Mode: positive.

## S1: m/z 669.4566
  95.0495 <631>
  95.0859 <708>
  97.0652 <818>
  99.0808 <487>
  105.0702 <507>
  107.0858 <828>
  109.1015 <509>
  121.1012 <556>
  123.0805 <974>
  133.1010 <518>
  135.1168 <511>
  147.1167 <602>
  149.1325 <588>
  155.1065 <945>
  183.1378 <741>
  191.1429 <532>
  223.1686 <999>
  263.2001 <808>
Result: Fragments with one fitting formula: 149.1325 C11H17+, 147.1167 C11H15+, 135.1168 C10H15+, 133.1010 C10H13+, 123.0805 C8H11O+, 121.1012 C9H13+, 109.1015 C8H13+, 107.0858 C8H11+, 105.0702 C8H9+, 99.0808 C6H11O+, 97.0652 C6H9O+, 95.0859 C7H11+, 95.0495 C6H7O+. No confident formula. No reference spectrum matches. Eluted at 9.3 min.

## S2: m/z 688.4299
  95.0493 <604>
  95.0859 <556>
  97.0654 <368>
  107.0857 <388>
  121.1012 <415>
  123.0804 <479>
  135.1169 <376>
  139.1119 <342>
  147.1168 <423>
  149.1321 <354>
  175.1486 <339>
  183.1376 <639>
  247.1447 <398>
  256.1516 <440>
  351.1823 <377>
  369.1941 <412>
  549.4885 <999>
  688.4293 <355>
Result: Fragments with one fitting formula: 147.1168 C11H15+, 139.1119 C9H15O+, 135.1169 C10H15+, 121.1012 C9H13+, 107.0857 C8H11+, 97.0654 C6H9O+, 95.0859 C7H11+, 95.0493 C6H7O+. No confident formula. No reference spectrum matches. Eluted at 9.7 min.

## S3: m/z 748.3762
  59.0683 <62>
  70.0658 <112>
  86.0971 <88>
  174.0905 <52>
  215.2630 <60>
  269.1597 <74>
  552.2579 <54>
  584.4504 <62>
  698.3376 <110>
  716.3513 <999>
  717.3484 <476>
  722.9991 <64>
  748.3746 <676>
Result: Fragments with one fitting formula: 86.0971 C5H12N+, 70.0658 C4H8N+. No confident formula. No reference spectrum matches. Eluted at 9.2 min.

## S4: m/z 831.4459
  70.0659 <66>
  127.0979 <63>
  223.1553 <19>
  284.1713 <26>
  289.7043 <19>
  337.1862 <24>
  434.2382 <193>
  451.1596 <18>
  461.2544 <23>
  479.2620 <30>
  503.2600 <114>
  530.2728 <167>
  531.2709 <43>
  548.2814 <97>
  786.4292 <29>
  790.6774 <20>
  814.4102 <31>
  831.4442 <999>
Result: Fragments with one fitting formula: 127.0979 C5H11N4+, 70.0659 C4H8N+. No confident formula. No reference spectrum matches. Eluted at 9.0 min.

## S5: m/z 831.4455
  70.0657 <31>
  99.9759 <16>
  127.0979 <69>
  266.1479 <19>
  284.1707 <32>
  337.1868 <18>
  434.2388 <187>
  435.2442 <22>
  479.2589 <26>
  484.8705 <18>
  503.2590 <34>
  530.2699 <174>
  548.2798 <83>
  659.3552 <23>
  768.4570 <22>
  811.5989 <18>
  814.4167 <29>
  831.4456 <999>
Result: Fragments with one fitting formula: 127.0979 C5H11N4+, 70.0657 C4H8N+. No confident formula. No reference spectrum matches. Eluted at 8.8 min.

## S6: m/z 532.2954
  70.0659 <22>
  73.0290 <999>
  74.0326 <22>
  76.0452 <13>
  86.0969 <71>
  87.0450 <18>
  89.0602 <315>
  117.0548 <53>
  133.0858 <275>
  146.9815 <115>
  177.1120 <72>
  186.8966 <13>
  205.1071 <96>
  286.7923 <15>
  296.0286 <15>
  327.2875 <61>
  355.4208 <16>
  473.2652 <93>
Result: Fragments with one fitting formula: 117.0548 C5H9O3+, 89.0602 C4H9O2+, 86.0969 C5H12N+, 73.0290 C3H5O2+. No confident formula. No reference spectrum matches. Eluted at 9.1 min.

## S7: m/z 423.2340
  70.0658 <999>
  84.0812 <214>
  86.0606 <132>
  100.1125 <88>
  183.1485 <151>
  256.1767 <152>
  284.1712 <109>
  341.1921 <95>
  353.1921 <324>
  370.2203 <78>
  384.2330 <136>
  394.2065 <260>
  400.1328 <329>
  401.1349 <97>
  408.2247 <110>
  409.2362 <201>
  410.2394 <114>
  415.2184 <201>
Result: Fragments with one fitting formula: 100.1125 C6H14N+, 86.0606 C4H8NO+, 84.0812 C5H10N+, 70.0658 C4H8N+. No confident formula. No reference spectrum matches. Eluted at 8.8 min.

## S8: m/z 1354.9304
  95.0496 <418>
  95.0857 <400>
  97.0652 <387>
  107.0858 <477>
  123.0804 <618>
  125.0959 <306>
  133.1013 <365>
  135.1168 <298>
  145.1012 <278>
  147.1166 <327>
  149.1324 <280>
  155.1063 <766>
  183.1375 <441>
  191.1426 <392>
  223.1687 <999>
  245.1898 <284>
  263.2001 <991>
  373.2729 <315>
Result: Fragments with one fitting formula: 149.1324 C11H17+, 147.1166 C11H15+, 145.1012 C11H13+, 135.1168 C10H15+, 133.1013 C10H13+, 107.0858 C8H11+, 97.0652 C6H9O+, 95.0857 C7H11+, 95.0496 C6H7O+. No confident formula. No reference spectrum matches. Eluted at 9.3 min.

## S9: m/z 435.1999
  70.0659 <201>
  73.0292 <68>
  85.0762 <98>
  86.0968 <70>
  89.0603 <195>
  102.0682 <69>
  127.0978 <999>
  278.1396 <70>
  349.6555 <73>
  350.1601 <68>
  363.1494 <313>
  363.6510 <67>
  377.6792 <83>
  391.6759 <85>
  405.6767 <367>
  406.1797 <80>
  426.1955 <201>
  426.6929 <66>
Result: Fragments with one fitting formula: 127.0978 C5H11N4+, 89.0603 C4H9O2+, 86.0968 C5H12N+, 85.0762 C4H9N2+, 73.0292 C3H5O2+, 70.0659 C4H8N+. No confident formula. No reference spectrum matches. Eluted at 8.9 min.

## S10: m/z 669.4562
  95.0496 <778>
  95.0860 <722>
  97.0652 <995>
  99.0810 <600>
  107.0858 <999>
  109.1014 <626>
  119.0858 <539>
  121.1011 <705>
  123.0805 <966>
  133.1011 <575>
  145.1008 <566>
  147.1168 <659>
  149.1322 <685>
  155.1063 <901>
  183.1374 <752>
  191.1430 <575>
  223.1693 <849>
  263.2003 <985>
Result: Fragments with one fitting formula: 147.1168 C11H15+, 133.1011 C10H13+, 123.0805 C8H11O+, 121.1011 C9H13+, 119.0858 C9H11+, 109.1014 C8H13+, 107.0858 C8H11+, 99.0810 C6H11O+, 97.0652 C6H9O+, 95.0860 C7H11+, 95.0496 C6H7O+. No confident formula. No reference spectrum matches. Eluted at 8.9 min.

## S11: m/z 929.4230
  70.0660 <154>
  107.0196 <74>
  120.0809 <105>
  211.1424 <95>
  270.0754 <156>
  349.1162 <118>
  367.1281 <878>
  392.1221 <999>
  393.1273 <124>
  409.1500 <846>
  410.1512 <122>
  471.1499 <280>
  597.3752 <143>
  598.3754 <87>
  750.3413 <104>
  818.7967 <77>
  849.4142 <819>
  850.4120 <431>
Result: Fragments with one fitting formula: 120.0809 C8H10N+, 70.0660 C4H8N+. No confident formula. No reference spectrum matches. Eluted at 8.9 min.

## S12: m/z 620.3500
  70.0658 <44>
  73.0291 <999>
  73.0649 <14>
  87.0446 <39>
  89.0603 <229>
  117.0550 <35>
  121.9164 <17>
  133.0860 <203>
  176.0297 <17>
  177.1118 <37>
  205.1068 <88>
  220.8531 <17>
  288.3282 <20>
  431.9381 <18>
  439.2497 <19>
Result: Fragments with one fitting formula: 133.0860 C6H13O3+, 89.0603 C4H9O2+, 73.0291 C3H5O2+. No confident formula. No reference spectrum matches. Eluted at 9.3 min.

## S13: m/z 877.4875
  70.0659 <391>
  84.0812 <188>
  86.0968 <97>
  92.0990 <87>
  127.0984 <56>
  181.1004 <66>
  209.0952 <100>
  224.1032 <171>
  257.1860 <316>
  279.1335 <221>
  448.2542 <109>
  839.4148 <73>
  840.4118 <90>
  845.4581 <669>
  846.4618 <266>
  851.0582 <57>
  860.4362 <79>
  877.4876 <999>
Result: Fragments with one fitting formula: 127.0984 C5H11N4+, 86.0968 C5H12N+, 84.0812 C5H10N+, 70.0659 C4H8N+. No confident formula. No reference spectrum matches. Eluted at 8.7 min.

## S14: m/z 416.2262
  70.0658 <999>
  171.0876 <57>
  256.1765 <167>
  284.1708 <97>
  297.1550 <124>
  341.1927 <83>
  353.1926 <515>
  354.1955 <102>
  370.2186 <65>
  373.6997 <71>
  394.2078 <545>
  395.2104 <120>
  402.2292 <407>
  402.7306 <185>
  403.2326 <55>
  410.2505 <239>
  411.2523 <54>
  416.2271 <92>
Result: Fragments with one fitting formula: 171.0876 C6H11N4O2+, 70.0658 C4H8N+. No confident formula. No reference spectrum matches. Eluted at 8.8 min.

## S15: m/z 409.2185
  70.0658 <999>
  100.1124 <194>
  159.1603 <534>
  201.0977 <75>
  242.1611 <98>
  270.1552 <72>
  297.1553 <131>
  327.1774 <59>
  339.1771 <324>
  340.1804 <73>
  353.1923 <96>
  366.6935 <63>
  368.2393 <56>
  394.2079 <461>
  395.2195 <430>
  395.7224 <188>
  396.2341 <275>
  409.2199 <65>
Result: Fragments with one fitting formula: 159.1603 C7H19N4+, 100.1124 C6H14N+, 70.0658 C4H8N+. No confident formula. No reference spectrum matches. Eluted at 8.8 min.

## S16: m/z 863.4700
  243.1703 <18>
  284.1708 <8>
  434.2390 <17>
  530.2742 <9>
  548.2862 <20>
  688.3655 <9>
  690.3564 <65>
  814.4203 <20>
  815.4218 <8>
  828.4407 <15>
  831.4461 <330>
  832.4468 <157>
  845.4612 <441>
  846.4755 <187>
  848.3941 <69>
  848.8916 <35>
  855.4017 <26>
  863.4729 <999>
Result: No confident formula. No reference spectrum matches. Eluted at 8.9 min.

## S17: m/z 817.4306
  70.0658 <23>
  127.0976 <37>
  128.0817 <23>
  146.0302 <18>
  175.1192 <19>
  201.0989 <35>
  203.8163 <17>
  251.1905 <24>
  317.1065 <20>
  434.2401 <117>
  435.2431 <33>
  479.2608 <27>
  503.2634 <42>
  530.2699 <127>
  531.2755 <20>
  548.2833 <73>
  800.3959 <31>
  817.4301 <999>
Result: Fragments with one fitting formula: 128.0817 C5H10N3O+, 127.0976 C5H11N4+, 70.0658 C4H8N+. No confident formula. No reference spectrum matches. Eluted at 8.8 min.

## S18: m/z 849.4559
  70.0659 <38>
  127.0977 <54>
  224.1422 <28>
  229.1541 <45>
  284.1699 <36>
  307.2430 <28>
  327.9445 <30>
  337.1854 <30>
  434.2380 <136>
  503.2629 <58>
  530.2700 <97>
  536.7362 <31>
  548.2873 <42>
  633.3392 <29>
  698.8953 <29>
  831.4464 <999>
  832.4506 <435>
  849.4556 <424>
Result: Fragments with one fitting formula: 127.0977 C5H11N4+. No confident formula. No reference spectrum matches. Eluted at 9.0 min.

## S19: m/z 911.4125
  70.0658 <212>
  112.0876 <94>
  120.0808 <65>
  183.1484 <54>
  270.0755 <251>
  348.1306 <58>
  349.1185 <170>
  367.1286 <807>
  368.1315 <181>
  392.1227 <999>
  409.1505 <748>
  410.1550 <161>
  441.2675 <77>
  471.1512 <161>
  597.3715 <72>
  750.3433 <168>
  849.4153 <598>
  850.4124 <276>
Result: Fragments with one fitting formula: 120.0808 C8H10N+, 70.0658 C4H8N+. No confident formula. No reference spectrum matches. Eluted at 9.0 min.

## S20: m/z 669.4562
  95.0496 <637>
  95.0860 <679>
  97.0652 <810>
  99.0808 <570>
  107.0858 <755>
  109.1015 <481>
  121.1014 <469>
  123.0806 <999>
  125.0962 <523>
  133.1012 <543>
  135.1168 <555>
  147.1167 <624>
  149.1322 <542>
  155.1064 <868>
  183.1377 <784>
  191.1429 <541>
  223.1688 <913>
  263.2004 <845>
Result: Fragments with one fitting formula: 149.1322 C11H17+, 147.1167 C11H15+, 135.1168 C10H15+, 133.1012 C10H13+, 125.0962 C8H13O+, 123.0806 C8H11O+, 121.1014 C9H13+, 109.1015 C8H13+, 107.0858 C8H11+, 99.0808 C6H11O+, 97.0652 C6H9O+, 95.0860 C7H11+, 95.0496 C6H7O+. No confident formula. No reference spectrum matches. Eluted at 9.7 min.

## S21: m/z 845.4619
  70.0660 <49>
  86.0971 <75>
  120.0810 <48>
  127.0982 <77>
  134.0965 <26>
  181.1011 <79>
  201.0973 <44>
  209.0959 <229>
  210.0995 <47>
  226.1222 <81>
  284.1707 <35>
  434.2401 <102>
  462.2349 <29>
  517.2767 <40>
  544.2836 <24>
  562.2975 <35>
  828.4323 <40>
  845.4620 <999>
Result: Fragments with one fitting formula: 134.0965 C9H12N+, 127.0982 C5H11N4+, 120.0810 C8H10N+, 86.0971 C5H12N+, 70.0660 C4H8N+. No confident formula. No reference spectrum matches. Eluted at 9.0 min.

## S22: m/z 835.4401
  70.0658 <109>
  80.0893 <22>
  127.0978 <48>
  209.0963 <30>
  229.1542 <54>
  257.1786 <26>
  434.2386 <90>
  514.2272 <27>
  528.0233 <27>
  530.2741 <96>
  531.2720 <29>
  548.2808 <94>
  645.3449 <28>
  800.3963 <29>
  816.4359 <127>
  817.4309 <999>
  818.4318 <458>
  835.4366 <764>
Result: Fragments with one fitting formula: 70.0658 C4H8N+. No confident formula. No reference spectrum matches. Eluted at 8.7 min.

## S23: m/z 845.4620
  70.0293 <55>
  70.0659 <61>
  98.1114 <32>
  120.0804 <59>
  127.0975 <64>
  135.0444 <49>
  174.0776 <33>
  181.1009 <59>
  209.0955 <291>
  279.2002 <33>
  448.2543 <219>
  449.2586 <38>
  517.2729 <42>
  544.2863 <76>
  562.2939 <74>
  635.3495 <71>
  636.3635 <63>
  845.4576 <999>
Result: Fragments with one fitting formula: 127.0975 C5H11N4+, 70.0659 C4H8N+, 70.0293 C3H4NO+. No confident formula. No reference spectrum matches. Eluted at 9.4 min.

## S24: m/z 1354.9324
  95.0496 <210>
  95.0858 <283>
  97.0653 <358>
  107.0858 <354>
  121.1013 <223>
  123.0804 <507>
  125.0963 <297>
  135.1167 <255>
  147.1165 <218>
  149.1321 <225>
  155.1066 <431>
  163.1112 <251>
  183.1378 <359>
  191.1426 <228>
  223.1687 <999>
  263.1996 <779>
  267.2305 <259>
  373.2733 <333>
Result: Fragments with one fitting formula: 135.1167 C10H15+, 125.0963 C8H13O+, 121.1013 C9H13+, 107.0858 C8H11+, 97.0653 C6H9O+, 95.0858 C7H11+, 95.0496 C6H7O+. No confident formula. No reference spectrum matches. Eluted at 9.1 min.

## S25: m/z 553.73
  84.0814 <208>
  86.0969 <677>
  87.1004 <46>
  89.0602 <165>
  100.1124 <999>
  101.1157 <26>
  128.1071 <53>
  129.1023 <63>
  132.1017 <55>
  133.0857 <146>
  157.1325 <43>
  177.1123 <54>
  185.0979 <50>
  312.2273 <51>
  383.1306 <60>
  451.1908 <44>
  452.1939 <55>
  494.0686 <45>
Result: Fragments with one fitting formula: 129.1023 C6H13N2O+, 128.1071 C7H14NO+, 100.1124 C6H14N+, 89.0602 C4H9O2+, 86.0969 C5H12N+, 84.0814 C5H10N+. No confident formula. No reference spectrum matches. Eluted at 8.9 min.

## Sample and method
Organism: Theonella swinhoei
Acquired on: Q Exactive
Preparation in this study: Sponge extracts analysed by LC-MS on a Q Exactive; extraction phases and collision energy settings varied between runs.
Run details: material: sponge tissue
Project: Theonella swinhoei (white chemotype)
